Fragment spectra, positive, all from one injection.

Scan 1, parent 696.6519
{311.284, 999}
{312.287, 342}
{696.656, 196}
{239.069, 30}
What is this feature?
Ion formula probably C43H86NO5+. RT 6.0 min.

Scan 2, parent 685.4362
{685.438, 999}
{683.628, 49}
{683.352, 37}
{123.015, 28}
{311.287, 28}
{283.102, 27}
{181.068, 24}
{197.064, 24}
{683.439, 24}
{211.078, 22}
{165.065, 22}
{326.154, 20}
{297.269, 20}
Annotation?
Composition C42H63NaO4P+; not identified further. Another ion of the same compound would help confirm this. RT 8.6 min.

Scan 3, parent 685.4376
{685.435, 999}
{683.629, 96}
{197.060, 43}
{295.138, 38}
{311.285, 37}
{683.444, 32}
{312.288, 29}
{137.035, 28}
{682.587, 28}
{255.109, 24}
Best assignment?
Composition C42H63NaO4P+; not identified further. Another ion of the same compound would help confirm this. RT 8.6 min.

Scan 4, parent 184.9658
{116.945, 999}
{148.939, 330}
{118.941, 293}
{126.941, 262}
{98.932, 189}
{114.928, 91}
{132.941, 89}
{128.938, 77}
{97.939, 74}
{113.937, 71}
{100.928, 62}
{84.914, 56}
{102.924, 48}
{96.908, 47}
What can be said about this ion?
Reads as inorganic or metal-containing ion. Confidence 0.80. RT 9.7 min.

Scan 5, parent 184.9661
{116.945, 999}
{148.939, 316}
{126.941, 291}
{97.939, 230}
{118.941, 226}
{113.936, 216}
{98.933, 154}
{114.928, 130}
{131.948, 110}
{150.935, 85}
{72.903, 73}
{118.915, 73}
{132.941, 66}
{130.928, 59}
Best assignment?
Reads as inorganic or metal-containing ion. Confidence 0.80. RT 9.8 min.

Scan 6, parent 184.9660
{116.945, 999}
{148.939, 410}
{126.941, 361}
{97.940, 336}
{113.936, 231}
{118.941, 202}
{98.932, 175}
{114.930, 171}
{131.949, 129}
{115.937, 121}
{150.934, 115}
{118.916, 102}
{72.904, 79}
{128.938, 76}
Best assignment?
Reads as inorganic or metal-containing ion. Confidence 0.80. RT 9.9 min.

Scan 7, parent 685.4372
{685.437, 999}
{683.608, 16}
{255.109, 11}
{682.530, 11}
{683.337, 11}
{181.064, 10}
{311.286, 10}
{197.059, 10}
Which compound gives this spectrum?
Composition C42H63NaO4P+; not identified further. Another ion of the same compound would help confirm this. RT 7.9 min.

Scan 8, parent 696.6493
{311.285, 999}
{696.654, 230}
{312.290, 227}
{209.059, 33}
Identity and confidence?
Ion formula probably C43H86NO5+. A better scan would help confirm this. RT 6.1 min.

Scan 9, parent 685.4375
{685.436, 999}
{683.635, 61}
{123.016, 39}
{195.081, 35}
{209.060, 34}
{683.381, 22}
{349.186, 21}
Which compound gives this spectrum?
Composition C42H63NaO4P+; not identified further. Another ion of the same compound would help confirm this. RT 8.5 min.

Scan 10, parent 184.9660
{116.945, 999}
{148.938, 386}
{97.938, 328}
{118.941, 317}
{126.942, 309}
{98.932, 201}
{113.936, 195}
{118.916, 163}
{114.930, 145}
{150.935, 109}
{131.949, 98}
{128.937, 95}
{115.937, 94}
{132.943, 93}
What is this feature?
Reads as inorganic or metal-containing ion. Confidence 0.80. RT 9.8 min.

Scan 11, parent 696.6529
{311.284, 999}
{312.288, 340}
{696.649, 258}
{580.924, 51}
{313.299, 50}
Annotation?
Ion formula probably C43H86NO5+. A better scan would help confirm this. RT 5.4 min.

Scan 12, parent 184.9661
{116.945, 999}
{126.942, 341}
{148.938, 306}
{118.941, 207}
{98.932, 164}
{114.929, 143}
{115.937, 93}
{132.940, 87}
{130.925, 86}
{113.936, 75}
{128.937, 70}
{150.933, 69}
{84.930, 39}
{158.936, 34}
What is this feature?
Reads as inorganic or metal-containing ion. Confidence 0.80. RT 9.7 min.

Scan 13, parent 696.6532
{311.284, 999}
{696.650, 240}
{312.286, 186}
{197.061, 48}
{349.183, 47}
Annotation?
Ion formula probably C43H86NO5+. A better scan would help confirm this. RT 5.4 min.

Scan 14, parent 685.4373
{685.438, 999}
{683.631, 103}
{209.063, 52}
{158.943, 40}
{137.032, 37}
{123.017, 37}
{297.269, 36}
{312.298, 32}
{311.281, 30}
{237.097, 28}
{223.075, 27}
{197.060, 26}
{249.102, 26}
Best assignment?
Composition C42H63NaO4P+; not identified further. Another ion of the same compound would help confirm this. RT 8.6 min.

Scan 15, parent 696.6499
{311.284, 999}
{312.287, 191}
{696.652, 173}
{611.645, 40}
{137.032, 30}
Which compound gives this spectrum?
Ion formula probably C43H86NO5+. A better scan would help confirm this. RT 6.1 min.

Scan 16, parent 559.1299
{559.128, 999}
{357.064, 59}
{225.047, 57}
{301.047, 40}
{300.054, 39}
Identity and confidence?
Ion formula probably C26H25ClN6NaO3S+. A better scan would help confirm this. Confidence 0.74. RT 5.0 min.
Candidates for C26H25ClN6O3S [M+Na]+, with the chance of each: N#CCCN(C1CCCC1)S(=O)(=O)c1ccc(Nc2ncc3c(n2)-c2ccc(Cl)cc2NC(=O)C3)cc1: 8%; [C-]#[N+]CCN(C1CCCC1)S(=O)(=O)c1ccc(Nc2ncc3c(n2)-c2ccc(Cl)cc2NC(=O)C3)cc1: 3%; other: 89%

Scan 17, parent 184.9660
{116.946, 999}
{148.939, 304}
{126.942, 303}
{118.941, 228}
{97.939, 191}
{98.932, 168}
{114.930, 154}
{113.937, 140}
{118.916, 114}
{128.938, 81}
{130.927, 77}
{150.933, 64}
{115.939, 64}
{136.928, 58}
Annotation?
Reads as inorganic or metal-containing ion. Confidence 0.80. RT 9.7 min.

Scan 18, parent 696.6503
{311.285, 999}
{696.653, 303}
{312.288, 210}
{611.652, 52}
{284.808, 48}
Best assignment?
Ion formula probably C43H86NO5+. A better scan would help confirm this. RT 6.1 min.

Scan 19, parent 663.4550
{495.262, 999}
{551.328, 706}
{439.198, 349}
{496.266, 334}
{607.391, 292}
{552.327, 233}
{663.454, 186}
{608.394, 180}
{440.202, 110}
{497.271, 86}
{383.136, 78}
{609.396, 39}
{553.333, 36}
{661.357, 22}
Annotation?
Composition C42H64O4P+; not identified further. A better scan would help confirm this. RT 8.0 min.

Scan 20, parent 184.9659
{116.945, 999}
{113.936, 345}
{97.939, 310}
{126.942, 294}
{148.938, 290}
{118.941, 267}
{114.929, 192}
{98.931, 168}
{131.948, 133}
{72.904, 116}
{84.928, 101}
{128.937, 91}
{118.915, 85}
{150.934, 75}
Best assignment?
Reads as inorganic or metal-containing ion. Confidence 0.80. RT 9.9 min.

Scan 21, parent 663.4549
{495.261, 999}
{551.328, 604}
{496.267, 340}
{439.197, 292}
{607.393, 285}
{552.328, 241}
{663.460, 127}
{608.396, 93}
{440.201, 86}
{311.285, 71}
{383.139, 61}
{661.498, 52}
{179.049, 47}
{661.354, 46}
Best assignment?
Composition C42H64O4P+; not identified further. A better scan would help confirm this. RT 8.0 min.

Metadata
Instrument: impact HD
Sample: run type: pooled QC
Title: Moorena bouillonii extracts
Repository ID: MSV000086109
